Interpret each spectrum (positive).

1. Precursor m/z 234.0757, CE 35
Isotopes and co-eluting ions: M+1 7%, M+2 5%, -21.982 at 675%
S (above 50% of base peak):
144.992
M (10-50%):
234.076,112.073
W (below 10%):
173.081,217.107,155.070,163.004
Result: [M+Na]+ of C7H17NO4S; best candidate, uncertain: C[N+](C)(CCO)CCCS(=O)(=O)[O-]. Likely class: Organic sulfonic acids and derivatives. Eluted at 18.3 min.
Possible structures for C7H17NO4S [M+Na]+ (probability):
  C[N+](C)(CCO)CCCS(=O)(=O)[O-] (59%)
  not listed (41%)

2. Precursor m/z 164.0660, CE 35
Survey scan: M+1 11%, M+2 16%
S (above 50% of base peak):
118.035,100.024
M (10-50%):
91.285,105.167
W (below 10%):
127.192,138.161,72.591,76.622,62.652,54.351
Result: Probably not a sample metabolite as such: magnesium adduct ion, MgC6H10N3O+. This scan alone may not settle the call. Eluted at 22.5 min.

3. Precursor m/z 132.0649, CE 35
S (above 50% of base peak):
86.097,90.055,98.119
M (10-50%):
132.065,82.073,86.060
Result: Precursor loses C2H2O to 90.055, CH2O2 to 86.060. Ion C5H10NO3+, likely [M+H]+ of C5H9NO3; structure open. The spectrum may be mixed. Eluted at 19.1 min.

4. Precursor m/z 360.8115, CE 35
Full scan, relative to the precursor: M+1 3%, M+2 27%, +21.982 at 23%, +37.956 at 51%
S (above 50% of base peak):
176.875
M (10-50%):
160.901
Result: Reads as inorganic or metal-containing ion. Eluted at 19.3 min.

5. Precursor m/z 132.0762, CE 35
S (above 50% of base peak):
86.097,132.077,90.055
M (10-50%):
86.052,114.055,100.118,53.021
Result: Low-mass fragments fit 90.055 C3H8NO2+. The spectrum may be mixed. Eluted at 15.7 min.

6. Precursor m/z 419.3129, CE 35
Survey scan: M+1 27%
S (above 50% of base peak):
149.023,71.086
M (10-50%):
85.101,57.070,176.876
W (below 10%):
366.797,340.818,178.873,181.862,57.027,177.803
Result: Ion C26H43O4+, likely [M+H]+ of C26H42O4; structure open. Likely class: Benzene and substituted derivatives. Eluted at 19.6 min.
Possible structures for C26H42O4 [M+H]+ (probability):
  Diisononyl phthalate, CC(C)CCCCCCOC(=O)c1ccccc1C(=O)OCCCCCCC(C)C (30%)
  Bis(3,5,5-trimethylhexyl) phthalate, CC(CCOC(=O)c1ccccc1C(=O)OCCC(C)CC(C)(C)C)CC(C)(C)C (5%)
  bis(2,4-dimethylheptyl) benzene-1,2-dicarboxylate, CCCC(C)CC(C)COC(=O)c1ccccc1C(=O)OCC(C)CC(C)CCC (3%)
  not listed (62%)

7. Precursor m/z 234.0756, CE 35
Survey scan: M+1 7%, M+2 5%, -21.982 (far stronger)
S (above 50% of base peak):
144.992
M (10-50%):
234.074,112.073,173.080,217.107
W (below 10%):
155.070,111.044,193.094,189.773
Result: [M+Na]+ of C7H17NO4S; best candidate, uncertain: C[N+](C)(CCO)CCCS(=O)(=O)[O-]. Likely class: Organic sulfonic acids and derivatives. Eluted at 25.3 min.
Possible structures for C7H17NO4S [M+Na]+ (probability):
  C[N+](C)(CCO)CCCS(=O)(=O)[O-] (59%)
  not listed (41%)

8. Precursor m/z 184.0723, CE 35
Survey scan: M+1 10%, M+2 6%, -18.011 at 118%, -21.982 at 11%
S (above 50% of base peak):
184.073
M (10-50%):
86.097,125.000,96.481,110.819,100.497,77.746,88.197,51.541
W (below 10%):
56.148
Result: Precursor loses C3H9N to 125.000, H3PO4 to 86.097. The ion is C5H15NO4P+. Eluted at 17.1 min.

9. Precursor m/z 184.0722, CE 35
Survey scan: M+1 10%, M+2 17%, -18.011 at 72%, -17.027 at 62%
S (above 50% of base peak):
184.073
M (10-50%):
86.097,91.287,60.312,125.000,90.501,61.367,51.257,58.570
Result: Precursor loses C3H9N to 125.000, H3PO4 to 86.097. The ion is C5H15NO4P+. Eluted at 19.3 min.

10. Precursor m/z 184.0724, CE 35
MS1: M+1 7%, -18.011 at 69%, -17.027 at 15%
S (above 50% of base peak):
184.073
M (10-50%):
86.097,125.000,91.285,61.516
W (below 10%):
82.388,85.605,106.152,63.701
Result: Precursor loses C3H9N to 125.000, H3PO4 to 86.097. The ion is C5H15NO4P+. Eluted at 15.9 min.

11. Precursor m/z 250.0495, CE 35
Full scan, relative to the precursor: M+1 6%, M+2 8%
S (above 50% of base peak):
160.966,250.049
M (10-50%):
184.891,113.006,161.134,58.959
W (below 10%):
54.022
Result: Reads as inorganic or metal-containing ion. Eluted at 18.6 min.

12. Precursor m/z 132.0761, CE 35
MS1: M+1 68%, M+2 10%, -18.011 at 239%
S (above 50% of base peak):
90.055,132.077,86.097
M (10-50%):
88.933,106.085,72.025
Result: Low-mass fragments fit 90.055 C3H8NO2+. Eluted at 23.5 min.

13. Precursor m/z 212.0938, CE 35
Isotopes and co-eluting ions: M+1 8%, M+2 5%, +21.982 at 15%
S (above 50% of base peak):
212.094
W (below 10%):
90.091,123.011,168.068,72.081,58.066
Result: The ion is C7H18NO4S+. Likely class: Organic sulfonic acids and derivatives. Eluted at 18.4 min.
Possible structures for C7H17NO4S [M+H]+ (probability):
  C[N+](C)(CCO)CCCS(=O)(=O)[O-] (30%)
  not listed (70%)

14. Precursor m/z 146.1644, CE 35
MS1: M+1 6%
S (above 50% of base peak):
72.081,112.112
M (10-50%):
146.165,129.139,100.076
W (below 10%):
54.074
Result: Precursor loses NH3 to 129.139. Ion C7H20N3+, likely [M+H]+ of C7H19N3; structure open. Eluted at 19.5 min.
Possible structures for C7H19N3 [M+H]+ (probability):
  spermidine, NCCCCNCCCN (30%)
  1-N-(3-aminopropyl)-2-methylpropane-1,2-diamine, CC(C)(N)CNCCCN (5%)
  N'-(3-aminopropyl)-2-methylpropane-1,3-diamine, CC(CN)CNCCCN (4%)
  not listed (61%)

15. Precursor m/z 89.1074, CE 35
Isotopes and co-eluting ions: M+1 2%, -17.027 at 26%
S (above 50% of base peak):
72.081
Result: Precursor loses NH3 to 72.081. [M+H]+ of C4H12N2, probably Putrescine, NCCCCN. Likely class: Organonitrogen compounds. Eluted at 19.1 min.
Possible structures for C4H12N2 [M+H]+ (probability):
  Putrescine, NCCCCN (90%)
  not listed (10%)

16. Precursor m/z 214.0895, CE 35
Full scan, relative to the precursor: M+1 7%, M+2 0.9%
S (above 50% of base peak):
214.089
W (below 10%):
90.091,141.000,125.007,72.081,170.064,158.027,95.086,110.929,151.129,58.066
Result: Precursor loses C4H8 to 158.027. Low-mass fragments fit 95.086 C7H11+, 90.091 C4H12NO+, 72.081 C4H10N+, 58.066 C3H8N+. Eluted at 23.3 min.

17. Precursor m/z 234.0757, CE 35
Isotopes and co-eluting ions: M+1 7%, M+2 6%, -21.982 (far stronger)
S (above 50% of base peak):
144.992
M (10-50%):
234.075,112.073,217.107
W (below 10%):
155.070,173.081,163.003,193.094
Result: [M+Na]+ of C7H17NO4S; best candidate, uncertain: C[N+](C)(CCO)CCCS(=O)(=O)[O-]. Likely class: Organic sulfonic acids and derivatives. Eluted at 25.7 min.
Possible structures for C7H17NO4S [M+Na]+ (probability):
  C[N+](C)(CCO)CCCS(=O)(=O)[O-] (59%)
  not listed (41%)

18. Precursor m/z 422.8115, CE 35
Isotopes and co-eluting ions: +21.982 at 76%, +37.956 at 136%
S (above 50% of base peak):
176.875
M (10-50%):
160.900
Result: Reads as inorganic or metal-containing ion. Eluted at 18.9 min.

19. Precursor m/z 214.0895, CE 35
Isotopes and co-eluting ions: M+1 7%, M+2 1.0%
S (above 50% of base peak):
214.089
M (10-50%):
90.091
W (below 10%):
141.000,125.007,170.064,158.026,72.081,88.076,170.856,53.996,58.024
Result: Low-mass fragments fit 90.091 C4H12NO+, 88.076 C4H10NO+, 72.081 C4H10N+. Eluted at 18.0 min.

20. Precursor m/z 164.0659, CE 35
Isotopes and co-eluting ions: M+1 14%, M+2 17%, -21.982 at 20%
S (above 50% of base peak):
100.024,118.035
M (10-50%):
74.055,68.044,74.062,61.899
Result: Probably not a sample metabolite as such: magnesium adduct ion, MgC6H10N3O+. This scan alone may not settle the call. Eluted at 18.6 min.

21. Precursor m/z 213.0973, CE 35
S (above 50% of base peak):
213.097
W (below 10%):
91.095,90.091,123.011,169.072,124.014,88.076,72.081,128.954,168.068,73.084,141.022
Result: The ion is C7H18NO4S+. Likely class: Organic sulfonic acids and derivatives. The selected precursor is its M+1 isotope peak. Eluted at 14.8 min.

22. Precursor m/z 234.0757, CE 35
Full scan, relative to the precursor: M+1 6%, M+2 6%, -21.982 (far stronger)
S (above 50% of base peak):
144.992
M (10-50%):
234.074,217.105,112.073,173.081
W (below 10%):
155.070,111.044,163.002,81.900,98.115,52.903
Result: [M+Na]+ of C7H17NO4S; best candidate, uncertain: C[N+](C)(CCO)CCCS(=O)(=O)[O-]. Likely class: Organic sulfonic acids and derivatives. Eluted at 24.4 min.
Possible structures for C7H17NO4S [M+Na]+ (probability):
  C[N+](C)(CCO)CCCS(=O)(=O)[O-] (59%)
  not listed (41%)

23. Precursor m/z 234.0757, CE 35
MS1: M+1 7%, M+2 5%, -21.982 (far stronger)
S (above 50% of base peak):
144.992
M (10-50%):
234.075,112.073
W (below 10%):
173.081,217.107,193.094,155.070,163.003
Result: [M+Na]+ of C7H17NO4S; best candidate, uncertain: C[N+](C)(CCO)CCCS(=O)(=O)[O-]. Likely class: Organic sulfonic acids and derivatives. Eluted at 26.4 min.
Possible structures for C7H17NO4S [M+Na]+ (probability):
  C[N+](C)(CCO)CCCS(=O)(=O)[O-] (59%)
  not listed (41%)

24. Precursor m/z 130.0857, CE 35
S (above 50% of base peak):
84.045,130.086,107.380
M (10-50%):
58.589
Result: Precursor loses C2H6O to 84.045. The ion is C6H12NO2+. This scan alone may not settle the call. The spectrum may be mixed. Eluted at 24.8 min.

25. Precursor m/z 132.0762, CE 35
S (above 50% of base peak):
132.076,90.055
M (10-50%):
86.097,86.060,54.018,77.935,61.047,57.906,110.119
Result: Low-mass fragments fit 90.055 C3H8NO2+, 86.060 C4H8NO+. The spectrum may be mixed. Eluted at 23.1 min.

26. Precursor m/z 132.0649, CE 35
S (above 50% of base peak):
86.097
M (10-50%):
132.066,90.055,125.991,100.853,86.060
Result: Precursor loses C2H2O to 90.055. Ion C5H10NO3+, likely [M+H]+ of C5H9NO3; structure open. Much of the strong signal is not assigned to this ion. The spectrum may be mixed. Eluted at 21.6 min.

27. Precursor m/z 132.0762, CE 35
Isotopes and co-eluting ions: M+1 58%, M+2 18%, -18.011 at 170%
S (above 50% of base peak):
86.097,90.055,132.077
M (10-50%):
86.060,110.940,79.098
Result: Low-mass fragments fit 90.055 C3H8NO2+, 86.060 C4H8NO+. Eluted at 16.5 min.

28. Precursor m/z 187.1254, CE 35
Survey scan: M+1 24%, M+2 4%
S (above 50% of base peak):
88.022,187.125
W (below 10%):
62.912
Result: [M+H]+ of C9H18N2S, probably 3-cyclohexyl-1,1-dimethylthiourea, CN(C)C(=S)NC1CCCCC1. This scan alone may not settle the call. Eluted at 23.8 min.
Possible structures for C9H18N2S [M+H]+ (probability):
  3-cyclohexyl-1,1-dimethylthiourea, CN(C)C(=S)NC1CCCCC1 (73%)
  not listed (27%)

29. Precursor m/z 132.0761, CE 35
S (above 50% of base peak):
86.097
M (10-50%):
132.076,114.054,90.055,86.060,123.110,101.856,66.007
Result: Low-mass fragments fit 90.055 C3H8NO2+, 86.060 C4H8NO+. The spectrum may be mixed. Eluted at 19.6 min.

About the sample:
Source: Mus musculus
Instrument: Thermo Q Exactive Orbitrap
Treatment: 13C-glucose infusion of dam for 3 hours
Health: normal pregnancy (euglycemic)
Genotype: wild type dam
Time: embryonic day 18
Material: fetal brain
Sample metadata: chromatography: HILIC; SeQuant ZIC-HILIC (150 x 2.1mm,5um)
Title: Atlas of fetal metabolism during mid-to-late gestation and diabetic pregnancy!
